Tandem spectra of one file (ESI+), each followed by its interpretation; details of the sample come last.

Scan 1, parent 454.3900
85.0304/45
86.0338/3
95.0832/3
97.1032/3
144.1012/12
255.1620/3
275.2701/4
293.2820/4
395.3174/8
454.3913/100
Composition C27H52NO4+; not identified further. This scan alone may not settle the call. It comes off at 7.6 min.

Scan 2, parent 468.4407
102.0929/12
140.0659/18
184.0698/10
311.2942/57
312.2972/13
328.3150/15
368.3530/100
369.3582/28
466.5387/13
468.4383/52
Tentative formulas, best first: C29H58NO3+ 0.65. If right, neutral C29H57NO3, [M+H]+. Assuming C29H58NO3+: assigned ions: 368.3530 C23H46NO2+, 311.2942 C20H39O2+. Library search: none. It comes off at 7.9 min.

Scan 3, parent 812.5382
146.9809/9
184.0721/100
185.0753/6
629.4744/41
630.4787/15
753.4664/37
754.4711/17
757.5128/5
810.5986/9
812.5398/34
Tentative composition C42H80NNaO10P+. Class: Glycerophospholipids. (p = 0.62). It comes off at 8.4 min.
Peaks:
- 812.5398 = C42H80NNaO10P+ (precursor)
- 753.4664 = C39H71NaO10P+ (C3H9N lost)
- 146.9809 = C2H5NaO4P+

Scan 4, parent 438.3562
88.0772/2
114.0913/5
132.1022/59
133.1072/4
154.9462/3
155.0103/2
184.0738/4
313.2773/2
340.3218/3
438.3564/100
Ion C24H49NNaO4+, likely [M+Na]+ of C24H49NO4; structure open. (p = 0.79). It comes off at 7.4 min.
Peaks:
- 438.3564 = C24H49NNaO4+ (precursor)
- 340.3218 = C21H42NO2+ (C3H7NaO2 lost)
- 132.1022 = C6H14NO2+
- 114.0913 = C6H12NO+
Candidates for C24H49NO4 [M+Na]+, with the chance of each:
- CCCCCCCCCCCCCCCCCC(=O)OCCN(CCO)CCO, p=0.46
- none of these, p=0.54

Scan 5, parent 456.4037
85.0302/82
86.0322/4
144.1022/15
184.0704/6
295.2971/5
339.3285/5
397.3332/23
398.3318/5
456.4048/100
Composition C27H54NO4+; not identified further. This scan alone may not settle the call. It comes off at 8.1 min.

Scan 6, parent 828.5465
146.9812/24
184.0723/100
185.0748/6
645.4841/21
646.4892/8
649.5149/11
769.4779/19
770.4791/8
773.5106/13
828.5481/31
Tentative composition C46H80NNaO8P+. (p = 0.89). It comes off at 8.3 min.
Peaks:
- 828.5481 = C46H80NNaO8P+ (precursor)
- 769.4779 = C43H71NaO8P+ (C3H9N lost)
- 146.9812 = C2H5NaO4P+

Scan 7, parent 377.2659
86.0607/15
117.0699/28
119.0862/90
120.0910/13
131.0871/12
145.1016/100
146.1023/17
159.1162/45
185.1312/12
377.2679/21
A weak lead: MG 18:2, C21H38O4, [M+Na]+. This ion alone may not settle the call. (p = 0.65). It comes off at 7.5 min.
Peaks:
- 377.2679 = C21H38NaO4+ (precursor)
- 185.1312 = C14H17+
- 159.1162 = C12H15+
- 145.1016 = C11H13+
- 119.0862 = C9H11+
- 117.0699 = C9H9+

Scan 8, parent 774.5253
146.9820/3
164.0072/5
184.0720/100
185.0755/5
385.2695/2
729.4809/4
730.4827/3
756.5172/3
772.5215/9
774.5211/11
A weak lead: PS 35:2, C41H76NO10P, [M+H]+. (p = 0.57). It comes off at 8.3 min.

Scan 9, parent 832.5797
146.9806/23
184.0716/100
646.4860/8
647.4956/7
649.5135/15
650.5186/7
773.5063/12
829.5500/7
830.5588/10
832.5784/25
Tentative composition C46H84NNaO8P+. Class: Glycerophospholipids. (p = 0.61). It comes off at 8.8 min.
Peaks:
- 832.5784 = C46H84NNaO8P+ (precursor)
- 773.5063 = C43H75NaO8P+ (C3H9N lost)
- 146.9806 = C2H5NaO4P+

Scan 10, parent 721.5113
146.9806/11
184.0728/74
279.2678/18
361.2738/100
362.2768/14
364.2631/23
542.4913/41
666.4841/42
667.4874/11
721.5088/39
Formula: undetermined. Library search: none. It comes off at 7.8 min.

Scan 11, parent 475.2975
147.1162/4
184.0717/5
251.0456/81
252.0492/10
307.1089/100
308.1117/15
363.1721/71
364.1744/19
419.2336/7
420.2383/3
Ion C28H44O4P+, likely [M+H]+ of C28H43O4P; structure open. (p = 0.90). It comes off at 7.8 min.
Peaks:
- 419.2336 = C24H36O4P+ (C4H8 lost)
- 363.1721 = C20H28O4P+
- 307.1089 = C16H20O4P+
- 251.0456 = C12H12O4P+
Candidates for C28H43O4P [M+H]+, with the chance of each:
- bis(2,4-ditert-butylphenyl) hydrogen phosphate, CC(C)(C)c1ccc(OP(=O)(O)Oc2ccc(C(C)(C)C)cc2C(C)(C)C)c(C(C)(C)C)c1, p=0.30
- bis(2,6-ditert-butylphenyl) hydrogen phosphate, CC(C)(C)c1cccc(C(C)(C)C)c1OP(=O)(O)Oc1c(C(C)(C)C)cccc1C(C)(C)C, p=0.07
- CC(C)(C)CC(C)(C)c1ccc(OP(=O)(O)Oc2ccc(C(C)(C)CC(C)(C)C)cc2)cc1, p=0.04
- bis(3,5-ditert-butylphenyl) hydrogen phosphate, CC(C)(C)c1cc(OP(=O)(O)Oc2cc(C(C)(C)C)cc(C(C)(C)C)c2)cc(C(C)(C)C)c1, p=0.03
- none of these, p=0.56

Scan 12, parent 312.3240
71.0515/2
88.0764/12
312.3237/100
Ion C20H42NO+, likely [M+H]+ of C20H41NO; structure open. (p = 0.97). It comes off at 8.8 min.
Peaks:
- 312.3237 = C20H42NO+ (precursor)
- 88.0764 = C4H10NO+
Candidates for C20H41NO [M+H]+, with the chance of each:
- N-hexadecylbutanamide, CCCCCCCCCCCCCCCCNC(=O)CCC, p=0.46
- none of these, p=0.54

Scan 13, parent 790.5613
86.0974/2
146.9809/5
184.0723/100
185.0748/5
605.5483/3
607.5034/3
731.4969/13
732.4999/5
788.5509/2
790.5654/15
Ion C42H81NO10P+, likely [M+H]+ of C42H80NO10P; structure open. This scan alone may not settle the call. (p = 0.83). It comes off at 8.4 min.

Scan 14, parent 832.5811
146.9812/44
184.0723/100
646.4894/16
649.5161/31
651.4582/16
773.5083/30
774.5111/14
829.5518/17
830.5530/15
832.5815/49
Tentative composition C46H84NNaO8P+. This scan alone may not settle the call. (p = 0.75). It comes off at 8.3 min.
Peaks:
- 832.5815 = C46H84NNaO8P+ (precursor)
- 773.5083 = C43H75NaO8P+ (C3H9N lost)
- 146.9812 = C2H5NaO4P+

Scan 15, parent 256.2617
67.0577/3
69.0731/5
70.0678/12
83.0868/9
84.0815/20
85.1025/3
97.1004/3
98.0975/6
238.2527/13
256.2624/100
Composition C16H34NO+; not identified further. This scan alone may not settle the call. It comes off at 8.7 min.

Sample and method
Organism: Mus musculus
Instrument: impact
Study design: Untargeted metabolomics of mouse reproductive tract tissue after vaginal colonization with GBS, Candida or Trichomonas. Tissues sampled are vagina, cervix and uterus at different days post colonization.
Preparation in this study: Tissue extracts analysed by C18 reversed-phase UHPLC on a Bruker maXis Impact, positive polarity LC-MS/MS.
This injection: method: C18 RP-UHPLC positive maXis Impact; material: uterus; treatment: GBS colonization
